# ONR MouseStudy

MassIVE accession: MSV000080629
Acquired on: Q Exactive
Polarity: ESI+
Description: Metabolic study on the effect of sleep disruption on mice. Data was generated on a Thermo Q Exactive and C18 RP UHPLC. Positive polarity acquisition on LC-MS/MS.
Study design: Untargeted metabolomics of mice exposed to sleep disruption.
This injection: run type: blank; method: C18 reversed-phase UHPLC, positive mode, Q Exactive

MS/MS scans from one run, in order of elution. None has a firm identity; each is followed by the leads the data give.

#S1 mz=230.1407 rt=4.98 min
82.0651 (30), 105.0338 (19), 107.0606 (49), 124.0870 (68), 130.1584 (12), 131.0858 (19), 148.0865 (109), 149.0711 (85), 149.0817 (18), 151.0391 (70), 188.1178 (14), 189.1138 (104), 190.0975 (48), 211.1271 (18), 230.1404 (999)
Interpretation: Ion formula probably C12H16N5+. (p = 0.66).
Annotated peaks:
- 82.0651: C5H8N+
- 107.0606: C6H7N2+
- 124.0870: C6H10N3+
- 148.0865: C8H10N3+ (C4H6N2 lost)
- 149.0817: C7H9N4+ (C5H7N lost)
- 188.1178: C11H14N3+ (CH2N2 lost)
- 189.1138: C10H13N4+ (C2H3N lost)
- 230.1404: C12H16N5+ (precursor)

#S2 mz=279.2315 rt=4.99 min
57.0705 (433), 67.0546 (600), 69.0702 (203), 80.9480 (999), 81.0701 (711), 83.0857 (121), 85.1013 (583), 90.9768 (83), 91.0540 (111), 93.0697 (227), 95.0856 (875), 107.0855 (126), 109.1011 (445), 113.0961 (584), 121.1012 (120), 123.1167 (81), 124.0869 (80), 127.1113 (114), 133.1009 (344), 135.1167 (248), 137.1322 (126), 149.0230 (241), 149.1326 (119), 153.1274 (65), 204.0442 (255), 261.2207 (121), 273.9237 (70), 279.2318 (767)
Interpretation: Ion formula probably C18H31O2+. Possibly formed in the source. (p = 0.86).
Annotated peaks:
- 57.0705: C4H9+
- 67.0546: C5H7+
- 69.0702: C5H9+
- 81.0701: C6H9+
- 83.0857: C6H11+
- 85.1013: C6H13+
- 91.0540: C7H7+
- 93.0697: C7H9+
- 95.0856: C7H11+
- 107.0855: C8H11+
- 109.1011: C8H13+
- 113.0961: C7H13O+
- 121.1012: C9H13+
- 123.1167: C9H15+
- 127.1113: C8H15O+
- 133.1009: C10H13+
- 135.1167: C10H15+
- 137.1322: C10H17+
- 149.1326: C11H17+
- 153.1274: C10H17O+
- 261.2207: C18H29O+ (H2O lost)
- 279.2318: C18H31O2+ (precursor)

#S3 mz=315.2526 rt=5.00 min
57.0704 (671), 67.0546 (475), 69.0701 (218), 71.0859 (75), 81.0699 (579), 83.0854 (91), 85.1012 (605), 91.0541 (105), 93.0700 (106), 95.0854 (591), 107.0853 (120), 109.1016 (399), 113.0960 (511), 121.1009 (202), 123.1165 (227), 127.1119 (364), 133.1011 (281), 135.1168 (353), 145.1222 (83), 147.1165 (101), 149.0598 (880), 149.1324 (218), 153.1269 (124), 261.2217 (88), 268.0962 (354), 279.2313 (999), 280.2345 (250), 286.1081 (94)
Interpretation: A weak lead: FA 18:1;O2, C18H34O4, [M+H]+. (p = 0.54).
Annotated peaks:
- 57.0704: C4H9+
- 67.0546: C5H7+
- 69.0701: C5H9+
- 71.0859: C5H11+
- 81.0699: C6H9+
- 83.0854: C6H11+
- 85.1012: C6H13+
- 91.0541: C7H7+
- 93.0700: C7H9+
- 95.0854: C7H11+
- 107.0853: C8H11+
- 109.1016: C8H13+
- 113.0960: C7H13O+
- 121.1009: C9H13+
- 123.1165: C9H15+
- 127.1119: C8H15O+
- 133.1011: C10H13+
- 135.1168: C10H15+
- 145.1222: C8H17O2+
- 147.1165: C11H15+
- 149.1324: C11H17+
- 153.1269: C10H17O+
- 261.2217: C18H29O+ (3 H2O lost)
- 279.2313: C18H31O2+ (2 H2O lost)

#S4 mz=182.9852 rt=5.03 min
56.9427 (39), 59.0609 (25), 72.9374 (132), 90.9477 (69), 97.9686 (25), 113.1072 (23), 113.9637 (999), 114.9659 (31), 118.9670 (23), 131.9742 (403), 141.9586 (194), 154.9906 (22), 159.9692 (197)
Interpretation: Reads as inorganic or metal-containing ion. (p = 0.80)

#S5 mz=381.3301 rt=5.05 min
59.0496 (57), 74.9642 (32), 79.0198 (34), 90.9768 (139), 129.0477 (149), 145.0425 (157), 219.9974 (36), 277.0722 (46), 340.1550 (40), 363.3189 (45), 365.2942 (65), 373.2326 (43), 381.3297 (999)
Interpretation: Neutral losses: H2O to 363.3189.

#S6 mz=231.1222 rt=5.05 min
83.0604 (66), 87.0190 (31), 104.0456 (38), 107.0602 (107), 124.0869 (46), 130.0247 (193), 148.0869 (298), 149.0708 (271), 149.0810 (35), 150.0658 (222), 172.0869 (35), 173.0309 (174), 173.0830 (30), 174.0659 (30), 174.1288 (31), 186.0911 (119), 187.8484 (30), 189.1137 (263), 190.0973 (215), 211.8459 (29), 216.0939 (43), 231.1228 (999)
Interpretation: Ion formula probably C12H15N4O+. This scan alone may not settle the call. (p = 0.87).
Annotated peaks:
- 83.0604: C4H7N2+
- 107.0602: C6H7N2+
- 124.0869: C6H10N3+
- 148.0869: C8H10N3+ (C4H5NO lost)
- 149.0708: C8H9N2O+ (C4H6N2 lost)
- 150.0658: C7H8N3O+ (C5H7N lost)
- 172.0869: C10H10N3+ (C2H5NO lost)
- 173.0830: C9H9N4+ (C3H6O lost)
- 174.0659: C9H8N3O+ (C3H7N lost)
- 189.1137: C10H13N4+ (C2H2O lost)
- 190.0973: C10H12N3O+ (C2H3N lost)
- 231.1228: C12H15N4O+ (precursor)

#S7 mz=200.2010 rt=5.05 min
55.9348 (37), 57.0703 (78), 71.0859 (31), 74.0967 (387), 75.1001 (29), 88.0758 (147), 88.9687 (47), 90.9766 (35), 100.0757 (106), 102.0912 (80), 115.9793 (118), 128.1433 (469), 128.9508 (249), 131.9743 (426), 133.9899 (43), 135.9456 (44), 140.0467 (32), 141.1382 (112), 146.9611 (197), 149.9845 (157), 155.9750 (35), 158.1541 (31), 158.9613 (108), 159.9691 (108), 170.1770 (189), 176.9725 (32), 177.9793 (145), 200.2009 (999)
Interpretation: Ion C12H26NO+, likely [M+H]+ of C12H25NO; structure open.

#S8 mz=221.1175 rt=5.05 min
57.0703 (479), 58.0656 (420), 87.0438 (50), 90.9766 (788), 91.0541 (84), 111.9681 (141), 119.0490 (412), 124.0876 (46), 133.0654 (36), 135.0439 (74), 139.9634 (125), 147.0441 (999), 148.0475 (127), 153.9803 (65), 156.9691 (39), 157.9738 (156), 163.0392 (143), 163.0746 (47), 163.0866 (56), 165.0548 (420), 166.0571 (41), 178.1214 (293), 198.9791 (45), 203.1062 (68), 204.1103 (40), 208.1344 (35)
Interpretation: Ion C13H17O3+, likely [M+H]+ of C13H16O3; structure open. Likely class: Cinnamic acids and derivatives. (p = 0.89).
Ranked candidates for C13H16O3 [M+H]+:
- 9% 3-(4-butoxyphenyl)prop-2-enoic acid, CCCCOc1ccc(C=CC(=O)O)cc1
- 7% 3-[4-(2-methylpropoxy)phenyl]prop-2-enoic acid, CC(C)COc1ccc(C=CC(=O)O)cc1
- 3% 3-(3-tert-butyl-4-hydroxyphenyl)prop-2-enoic acid, CC(C)(C)c1cc(C=CC(=O)O)ccc1O
- 81% something else
Annotated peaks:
- 57.0703: C4H9+
- 87.0438: C4H7O2+
- 91.0541: C7H7+
- 119.0490: C8H7O+
- 135.0439: C8H7O2+ (C5H10O lost)
- 147.0441: C9H7O2+ (C4H10O lost)
- 163.0392: C9H7O3+ (C4H10 lost)
- 163.0746: C10H11O2+ (C3H6O lost)
- 165.0548: C9H9O3+ (C4H8 lost)
- 203.1062: C13H15O2+ (H2O lost)
